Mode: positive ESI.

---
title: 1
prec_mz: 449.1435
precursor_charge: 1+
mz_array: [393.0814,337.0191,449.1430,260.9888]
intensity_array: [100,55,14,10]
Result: Mass differences fit C4H8 to 393.0814. Formula candidates: C22H25O10+ (85% of fragment height). Top candidate: [M+H]+ of C22H24O10. Under C22H25O10+: assigned ions: 393.0814 C18H17O10+, 337.0191 C14H9O10+, 260.9888 C8H5O10+. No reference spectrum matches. Eluted at 181 s.

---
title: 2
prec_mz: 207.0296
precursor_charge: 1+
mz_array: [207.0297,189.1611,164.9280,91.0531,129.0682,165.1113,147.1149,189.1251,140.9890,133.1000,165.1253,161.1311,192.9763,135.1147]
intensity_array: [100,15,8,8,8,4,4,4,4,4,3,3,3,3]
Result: No formula scored well. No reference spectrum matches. Eluted at 432 s.

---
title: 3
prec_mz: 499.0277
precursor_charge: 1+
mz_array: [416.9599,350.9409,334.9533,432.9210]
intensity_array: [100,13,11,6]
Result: Likely inorganic or metal-containing ion. Confidence 0.65. Eluted at 195 s.

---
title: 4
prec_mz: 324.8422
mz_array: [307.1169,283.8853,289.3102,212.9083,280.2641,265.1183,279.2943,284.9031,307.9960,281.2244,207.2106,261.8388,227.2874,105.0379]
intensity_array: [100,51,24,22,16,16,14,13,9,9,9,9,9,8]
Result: Likely inorganic or metal-containing ion. A better scan would help confirm this. Confidence 0.78. Eluted at 88 s.

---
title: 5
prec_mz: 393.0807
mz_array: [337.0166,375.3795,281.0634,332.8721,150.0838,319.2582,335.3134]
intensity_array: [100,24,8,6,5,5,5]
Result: Mass differences fit C4H8 to 337.0166. Formula candidates: C11H22O13P+ (33% of fragment height). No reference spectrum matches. Eluted at 719 s.

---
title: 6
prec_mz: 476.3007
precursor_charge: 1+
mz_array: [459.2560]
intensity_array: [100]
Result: Tentative composition C27H42NO6+. Some main peaks are unassigned, so the spectrum may be mixed. Eluted at 190 s.

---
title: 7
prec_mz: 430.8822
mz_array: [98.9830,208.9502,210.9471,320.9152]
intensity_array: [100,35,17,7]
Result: Likely inorganic or metal-containing ion. Confidence 0.80. Eluted at 733 s.

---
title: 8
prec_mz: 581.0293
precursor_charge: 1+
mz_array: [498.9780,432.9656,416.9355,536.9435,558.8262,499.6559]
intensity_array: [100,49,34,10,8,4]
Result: Likely inorganic or metal-containing ion. Confidence 0.65. Eluted at 196 s.

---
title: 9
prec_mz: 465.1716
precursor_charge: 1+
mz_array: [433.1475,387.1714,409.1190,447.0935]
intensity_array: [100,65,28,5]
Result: Formula candidates: C18H29N2O12+ (58% of fragment height). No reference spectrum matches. Eluted at 665 s.

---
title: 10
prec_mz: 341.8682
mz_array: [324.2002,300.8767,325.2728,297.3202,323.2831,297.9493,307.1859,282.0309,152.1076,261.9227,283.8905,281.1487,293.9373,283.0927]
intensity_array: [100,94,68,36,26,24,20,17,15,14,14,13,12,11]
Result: Likely inorganic or metal-containing ion. A better scan would help confirm this. Confidence 0.75. Eluted at 141 s.

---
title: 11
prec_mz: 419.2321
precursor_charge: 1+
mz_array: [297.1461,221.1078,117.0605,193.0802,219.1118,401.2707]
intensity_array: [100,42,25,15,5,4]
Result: Formula candidates: C18H35N4O5S+ (89% of fragment height). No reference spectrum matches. Eluted at 1433 s.

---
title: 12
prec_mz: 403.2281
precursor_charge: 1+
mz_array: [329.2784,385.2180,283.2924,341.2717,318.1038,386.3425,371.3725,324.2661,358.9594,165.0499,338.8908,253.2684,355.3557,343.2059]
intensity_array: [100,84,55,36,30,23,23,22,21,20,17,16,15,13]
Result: Mass differences fit H2O to 385.2180, C2H4O2 to 343.2059. No formula scored well. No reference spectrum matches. Eluted at 983 s.

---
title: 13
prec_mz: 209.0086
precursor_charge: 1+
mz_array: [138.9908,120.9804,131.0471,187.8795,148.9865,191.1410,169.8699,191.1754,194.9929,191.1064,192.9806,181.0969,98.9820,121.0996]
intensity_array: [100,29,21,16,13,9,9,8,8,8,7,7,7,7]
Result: Mass differences fit C2H4O2 to 148.9865. No formula scored well. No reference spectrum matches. Eluted at 496 s.

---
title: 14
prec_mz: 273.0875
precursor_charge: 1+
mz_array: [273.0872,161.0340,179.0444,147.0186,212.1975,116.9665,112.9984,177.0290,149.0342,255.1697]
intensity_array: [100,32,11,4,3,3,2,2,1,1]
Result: Formula candidates: C14H13N2O4+ (61% of fragment height). Top candidate: [M+H]+ of C14H12N2O4. Under C14H13N2O4+: fragment formulas: 179.0444 C8H7N2O3+, 177.0290 C8H5N2O3+, 161.0340 C8H5N2O2+, 149.0342 C7H5N2O2+, 112.9984 C3HN2O3+. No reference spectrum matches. Eluted at 425 s.

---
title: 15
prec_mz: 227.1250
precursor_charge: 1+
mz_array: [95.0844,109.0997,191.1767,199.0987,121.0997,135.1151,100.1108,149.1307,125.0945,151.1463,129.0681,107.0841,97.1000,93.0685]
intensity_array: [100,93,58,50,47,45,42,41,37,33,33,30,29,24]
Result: No formula scored well. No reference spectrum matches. Eluted at 524 s.

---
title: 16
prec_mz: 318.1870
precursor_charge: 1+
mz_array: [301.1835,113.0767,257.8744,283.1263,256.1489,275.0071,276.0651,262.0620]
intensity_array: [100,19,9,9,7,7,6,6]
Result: Formula candidates: C22H24NO+ (19% of fragment height). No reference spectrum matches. Eluted at 443 s.

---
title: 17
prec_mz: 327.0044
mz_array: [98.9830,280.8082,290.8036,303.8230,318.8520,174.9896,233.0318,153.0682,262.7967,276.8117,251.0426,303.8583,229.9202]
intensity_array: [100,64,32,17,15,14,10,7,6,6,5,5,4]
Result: Likely inorganic or metal-containing ion. Confidence 0.80. Eluted at 86 s.

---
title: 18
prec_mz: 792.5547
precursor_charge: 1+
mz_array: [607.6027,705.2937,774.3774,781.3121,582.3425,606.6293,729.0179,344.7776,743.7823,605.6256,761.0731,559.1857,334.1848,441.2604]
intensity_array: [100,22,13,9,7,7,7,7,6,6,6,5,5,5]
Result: Tentative composition C45H79NO8P+. Eluted at 383 s.

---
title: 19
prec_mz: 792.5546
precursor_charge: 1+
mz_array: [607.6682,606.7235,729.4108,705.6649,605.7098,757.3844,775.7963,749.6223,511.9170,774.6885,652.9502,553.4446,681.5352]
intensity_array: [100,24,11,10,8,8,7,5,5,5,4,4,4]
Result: Tentative composition C45H79NO8P+. Some main peaks are unassigned, so the spectrum may be mixed. Eluted at 448 s.

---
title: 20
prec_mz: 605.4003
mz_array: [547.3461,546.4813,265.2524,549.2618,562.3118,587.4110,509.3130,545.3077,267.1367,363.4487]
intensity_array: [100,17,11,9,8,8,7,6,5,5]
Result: Formula candidates: C30H57N2O10+ (42% of fragment height). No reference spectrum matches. Eluted at 798 s.

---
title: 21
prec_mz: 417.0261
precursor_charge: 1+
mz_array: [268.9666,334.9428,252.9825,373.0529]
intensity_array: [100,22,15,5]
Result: Likely inorganic or metal-containing ion. Confidence 0.65. Eluted at 196 s.

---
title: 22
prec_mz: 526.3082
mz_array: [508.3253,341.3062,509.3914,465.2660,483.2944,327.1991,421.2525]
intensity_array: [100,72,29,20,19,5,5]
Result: Tentative composition C33H40N3O3+. A better scan would help confirm this. Some main peaks are unassigned, so the spectrum may be mixed. Eluted at 1188 s.

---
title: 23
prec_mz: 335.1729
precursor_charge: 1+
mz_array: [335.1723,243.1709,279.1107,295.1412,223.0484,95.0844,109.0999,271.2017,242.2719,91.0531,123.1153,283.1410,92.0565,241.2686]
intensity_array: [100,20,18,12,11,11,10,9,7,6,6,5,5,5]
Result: Mass differences fit C4H8 to 279.1107. No formula scored well. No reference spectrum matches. Eluted at 1281 s.

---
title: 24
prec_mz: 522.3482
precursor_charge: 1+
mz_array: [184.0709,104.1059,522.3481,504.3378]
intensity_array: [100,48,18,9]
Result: No formula scored well. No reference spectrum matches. Eluted at 1206 s.

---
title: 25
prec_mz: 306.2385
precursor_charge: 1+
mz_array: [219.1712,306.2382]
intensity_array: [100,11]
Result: Formula candidates: C14H32N3O4+ (54% of fragment height). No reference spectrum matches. Eluted at 772 s.

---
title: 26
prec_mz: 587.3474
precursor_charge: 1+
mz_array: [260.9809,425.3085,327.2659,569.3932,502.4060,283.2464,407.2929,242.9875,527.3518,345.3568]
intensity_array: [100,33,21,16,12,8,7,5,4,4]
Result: Formula candidates: C28H51N4O7S+ (65% of fragment height). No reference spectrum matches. Eluted at 1305 s.

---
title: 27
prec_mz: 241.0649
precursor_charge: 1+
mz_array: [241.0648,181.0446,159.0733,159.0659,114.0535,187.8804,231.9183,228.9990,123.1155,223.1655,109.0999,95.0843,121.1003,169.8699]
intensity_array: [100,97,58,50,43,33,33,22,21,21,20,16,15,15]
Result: Mass differences fit C2H4O2 to 181.0446. Low-mass fragments fit 121.1003 C9H13+. No formula scored well. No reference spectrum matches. Eluted at 296 s.

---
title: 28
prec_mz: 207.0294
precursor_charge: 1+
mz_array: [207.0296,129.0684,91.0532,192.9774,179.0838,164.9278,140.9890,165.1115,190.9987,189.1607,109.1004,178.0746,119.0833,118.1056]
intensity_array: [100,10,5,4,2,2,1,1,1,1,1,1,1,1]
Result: No formula scored well. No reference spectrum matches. Eluted at 738 s.

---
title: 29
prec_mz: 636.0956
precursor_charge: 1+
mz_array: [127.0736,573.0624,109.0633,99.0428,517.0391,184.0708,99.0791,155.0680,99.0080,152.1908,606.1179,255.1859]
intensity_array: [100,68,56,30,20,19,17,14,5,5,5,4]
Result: Low-mass fragments fit 99.0080 C4H3O3+. No formula scored well. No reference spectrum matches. Eluted at 1116 s.

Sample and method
Organism or sample type: Homo sapiens
MS platform: LTQ Orbitrap Velos
Time: 7 h
Extract: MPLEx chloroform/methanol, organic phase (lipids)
Material: cultured lung cells, lipid extract
Method: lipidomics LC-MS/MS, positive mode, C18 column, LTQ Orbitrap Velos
Strain: Calu-3
Treatment: pandemic H1N1 influenza virus (Cal04)
Dataset: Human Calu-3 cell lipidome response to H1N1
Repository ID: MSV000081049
